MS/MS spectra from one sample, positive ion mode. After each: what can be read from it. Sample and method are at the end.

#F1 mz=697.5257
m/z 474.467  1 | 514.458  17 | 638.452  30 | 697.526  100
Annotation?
C37H75N2NaO6P+; most likely C37H75N2O6P as [M+Na]+. No structure assigned. Estimated probability 0.88. Retention 5.2 min.
Annotated peaks: 638.452 = C34H66NNaO6P+ | 697.526 = precursor

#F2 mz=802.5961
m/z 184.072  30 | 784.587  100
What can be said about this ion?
Likely the lipid PC 36:2;O (C44H84NO9P, [M+H]+). A better scan would help confirm this. Estimated probability 0.73. Retention 5.2 min.
Annotated peaks: 184.072 = C5H15NO4P+ | 784.587 = C44H83NO8P+

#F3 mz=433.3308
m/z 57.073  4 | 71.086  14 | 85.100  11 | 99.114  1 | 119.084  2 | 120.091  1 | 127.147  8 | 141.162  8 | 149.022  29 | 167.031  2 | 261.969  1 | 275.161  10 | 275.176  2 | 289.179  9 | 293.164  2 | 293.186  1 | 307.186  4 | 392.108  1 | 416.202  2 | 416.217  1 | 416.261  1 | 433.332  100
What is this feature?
Composition C27H45O4+; not identified further. A better scan would help confirm this. Retention 5.1 min.

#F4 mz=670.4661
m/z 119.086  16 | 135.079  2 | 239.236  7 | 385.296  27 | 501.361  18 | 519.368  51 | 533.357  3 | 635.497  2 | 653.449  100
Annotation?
Tentative composition C40H64NO7+. A better scan would help confirm this. Retention 5.2 min.

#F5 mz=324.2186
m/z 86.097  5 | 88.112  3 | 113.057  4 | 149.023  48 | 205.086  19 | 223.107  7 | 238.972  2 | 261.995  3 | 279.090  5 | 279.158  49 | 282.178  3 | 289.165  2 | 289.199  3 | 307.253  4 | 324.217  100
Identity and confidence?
Tentative composition C18H30NO4+. A better scan would help confirm this. Estimated probability 0.80. Retention 5.2 min.
Annotated peaks: 86.097 = C5H12N+ | 88.112 = C5H14N+ | 149.023 = C8H5O3+ | 279.158 = C16H23O4+ | 324.217 = precursor

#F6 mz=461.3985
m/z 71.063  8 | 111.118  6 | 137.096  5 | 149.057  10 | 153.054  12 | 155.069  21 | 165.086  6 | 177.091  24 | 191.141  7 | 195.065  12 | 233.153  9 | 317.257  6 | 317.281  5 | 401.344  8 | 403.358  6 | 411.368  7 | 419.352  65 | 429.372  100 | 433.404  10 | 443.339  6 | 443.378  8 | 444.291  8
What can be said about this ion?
Losses from the precursor: CO to 433.404, CH4O to 429.372, C3H6 to 419.352. Formula candidates: C30H53O3+ (48% of fragment height). If right, neutral C30H52O3, [M+H]+. If C30H53O3+: peaks explained: 433.404 C29H53O2+, 429.372 C29H49O2+, 419.352 C27H47O3+, 403.358 C27H47O2+, 233.153 C15H21O2+, 177.091 C11H13O2+, 153.054 C8H9O3+, 137.096 C9H13O+. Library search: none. Retention 5.2 min.

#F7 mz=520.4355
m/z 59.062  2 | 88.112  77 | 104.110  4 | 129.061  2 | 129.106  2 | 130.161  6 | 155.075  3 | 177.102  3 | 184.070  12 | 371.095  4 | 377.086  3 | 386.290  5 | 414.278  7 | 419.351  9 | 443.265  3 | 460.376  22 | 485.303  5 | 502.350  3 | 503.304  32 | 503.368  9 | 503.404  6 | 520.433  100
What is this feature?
Tentative composition C32H58NO4+. Estimated probability 0.56. Retention 5.2 min.
Annotated peaks: 88.112 = C5H14N+ | 419.351 = C27H47O3+ | 460.376 = C29H50NO3+ | 520.433 = precursor

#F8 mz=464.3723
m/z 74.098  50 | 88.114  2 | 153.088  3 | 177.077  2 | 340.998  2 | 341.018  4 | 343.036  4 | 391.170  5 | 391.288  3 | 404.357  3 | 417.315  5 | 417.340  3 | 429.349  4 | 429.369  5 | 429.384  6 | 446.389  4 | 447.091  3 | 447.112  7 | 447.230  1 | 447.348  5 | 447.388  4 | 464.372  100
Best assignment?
Tentative composition C28H50NO4+. A better scan would help confirm this. Retention 5.3 min.

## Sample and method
Organism: Mus musculus
Run details: material: plasma; strain: C57BL/6; treatment: high-fat diet; time: 24 weeks of age
Study: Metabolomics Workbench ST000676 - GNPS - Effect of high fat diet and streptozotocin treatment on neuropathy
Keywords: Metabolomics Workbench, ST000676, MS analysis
